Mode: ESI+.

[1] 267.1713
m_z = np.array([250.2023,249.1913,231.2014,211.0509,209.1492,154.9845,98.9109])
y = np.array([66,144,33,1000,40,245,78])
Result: Ion formula C12H28O4P+; adduct and structure open. This scan alone may not settle the call. Much of the strong signal is not assigned to this ion. tR 13.4 min.

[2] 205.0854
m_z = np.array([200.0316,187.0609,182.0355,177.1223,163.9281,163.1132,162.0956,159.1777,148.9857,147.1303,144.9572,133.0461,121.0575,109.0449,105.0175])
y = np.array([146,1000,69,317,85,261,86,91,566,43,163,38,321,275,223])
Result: Ion formula C12H13O3+; adduct and structure open. This scan alone may not settle the call. Much of the strong signal is not assigned to this ion. tR 13.4 min.

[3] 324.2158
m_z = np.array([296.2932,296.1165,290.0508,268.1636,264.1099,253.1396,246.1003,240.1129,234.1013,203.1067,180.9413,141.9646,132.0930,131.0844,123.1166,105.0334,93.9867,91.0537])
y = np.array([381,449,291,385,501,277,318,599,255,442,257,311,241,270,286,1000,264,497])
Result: Ion formula probably C18H30NO4+. tR 13.5 min.

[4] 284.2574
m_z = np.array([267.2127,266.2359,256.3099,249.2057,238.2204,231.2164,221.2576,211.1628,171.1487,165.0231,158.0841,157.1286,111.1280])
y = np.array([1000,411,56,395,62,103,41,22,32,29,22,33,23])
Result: Ion formula C17H34NO2+; adduct and structure open. This scan alone may not settle the call. Much of the strong signal is not assigned to this ion. tR 13.5 min.

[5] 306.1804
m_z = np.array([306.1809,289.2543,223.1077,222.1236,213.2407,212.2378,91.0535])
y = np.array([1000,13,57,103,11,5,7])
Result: Ion formula probably C16H24N3O3+. This scan alone may not settle the call. Estimated probability 0.73. tR 13.7 min.

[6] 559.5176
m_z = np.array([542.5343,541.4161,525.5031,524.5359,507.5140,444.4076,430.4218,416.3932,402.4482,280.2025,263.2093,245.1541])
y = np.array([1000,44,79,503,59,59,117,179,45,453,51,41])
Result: Ion formula probably C36H67N2O2+. This scan alone may not settle the call. Much of the strong signal is not assigned to this ion. tR 13.8 min.

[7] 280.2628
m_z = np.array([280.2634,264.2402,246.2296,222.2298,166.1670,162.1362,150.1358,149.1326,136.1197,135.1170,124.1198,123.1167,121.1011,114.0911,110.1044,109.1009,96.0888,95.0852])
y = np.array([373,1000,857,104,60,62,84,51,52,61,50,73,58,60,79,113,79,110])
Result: Ion formula C18H34NO+; adduct and structure open. This scan alone may not settle the call. Much of the strong signal is not assigned to this ion. tR 13.8 min.

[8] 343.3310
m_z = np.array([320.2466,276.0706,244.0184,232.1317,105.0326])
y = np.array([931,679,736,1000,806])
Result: Ion formula probably C20H43N2O2+. tR 13.9 min.

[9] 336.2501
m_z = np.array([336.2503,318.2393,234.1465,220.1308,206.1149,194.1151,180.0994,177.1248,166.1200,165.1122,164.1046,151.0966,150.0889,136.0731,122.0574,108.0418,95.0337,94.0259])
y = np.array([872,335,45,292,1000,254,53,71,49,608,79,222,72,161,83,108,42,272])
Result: Losses from the precursor: H2O to 318.2393. Fragments with one fitting formula: 165.1122 C7H17O4+, 151.0966 C6H15O4+. Candidate ion formulas, none certain: C18H35NNaO3+ (97% of fragment height). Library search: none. tR 14.0 min.

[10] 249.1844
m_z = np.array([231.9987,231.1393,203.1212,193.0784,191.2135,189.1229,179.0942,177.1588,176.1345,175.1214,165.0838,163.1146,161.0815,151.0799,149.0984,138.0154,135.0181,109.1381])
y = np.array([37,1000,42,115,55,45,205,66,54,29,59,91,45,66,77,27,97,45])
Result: Ion formula C16H25O2+; adduct and structure open. This scan alone may not settle the call. Much of the strong signal is not assigned to this ion. tR 14.0 min.

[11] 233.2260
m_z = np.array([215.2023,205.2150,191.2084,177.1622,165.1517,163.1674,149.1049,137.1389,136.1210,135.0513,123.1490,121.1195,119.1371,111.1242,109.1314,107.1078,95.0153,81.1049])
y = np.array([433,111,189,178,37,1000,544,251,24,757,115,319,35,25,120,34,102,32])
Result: Ion formula C17H29+; adduct and structure open. This scan alone may not settle the call. Much of the strong signal is not assigned to this ion. tR 14.1 min.

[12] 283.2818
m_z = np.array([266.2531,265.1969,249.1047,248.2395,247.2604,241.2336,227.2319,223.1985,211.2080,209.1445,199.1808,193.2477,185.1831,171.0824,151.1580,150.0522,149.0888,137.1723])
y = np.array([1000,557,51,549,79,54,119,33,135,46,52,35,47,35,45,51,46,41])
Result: Ion formula probably C18H36NO+. The selected precursor is its M+1 isotope peak. tR 14.2 min.

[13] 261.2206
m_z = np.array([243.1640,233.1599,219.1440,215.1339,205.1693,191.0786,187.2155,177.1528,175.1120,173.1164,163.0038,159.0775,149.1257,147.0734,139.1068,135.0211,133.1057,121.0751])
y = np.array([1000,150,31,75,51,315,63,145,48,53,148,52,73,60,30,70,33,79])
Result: Ion formula C18H29O+; adduct and structure open. This scan alone may not settle the call. Much of the strong signal is not assigned to this ion. tR 14.3 min.

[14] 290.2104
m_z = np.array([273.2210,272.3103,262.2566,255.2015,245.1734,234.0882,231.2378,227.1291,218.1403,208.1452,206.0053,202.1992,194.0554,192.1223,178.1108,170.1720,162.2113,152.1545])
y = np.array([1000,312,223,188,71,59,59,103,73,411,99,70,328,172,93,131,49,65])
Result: Ion formula probably C18H28NO2+. Much of the strong signal is not assigned to this ion. tR 14.5 min.

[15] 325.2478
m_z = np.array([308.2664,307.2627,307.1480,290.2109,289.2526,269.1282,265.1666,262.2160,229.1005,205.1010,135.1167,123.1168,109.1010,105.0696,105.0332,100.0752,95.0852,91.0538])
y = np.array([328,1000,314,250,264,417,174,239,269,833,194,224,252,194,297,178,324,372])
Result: Losses from the precursor: H2O + NH3 to 290.2109. Ion formula probably C18H33N2O3+. This scan alone may not settle the call. tR 14.6 min.

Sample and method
Organism or sample type: Homo sapiens
MS platform: LTQ Orbitrap Velos
Study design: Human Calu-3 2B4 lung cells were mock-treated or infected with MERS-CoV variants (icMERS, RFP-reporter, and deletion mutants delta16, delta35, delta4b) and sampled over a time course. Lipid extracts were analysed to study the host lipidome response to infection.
Run details: treatment: mock infection; material: Calu-3 2B4 cells; method: lipidomics, positive mode; time: 3 hours
Study: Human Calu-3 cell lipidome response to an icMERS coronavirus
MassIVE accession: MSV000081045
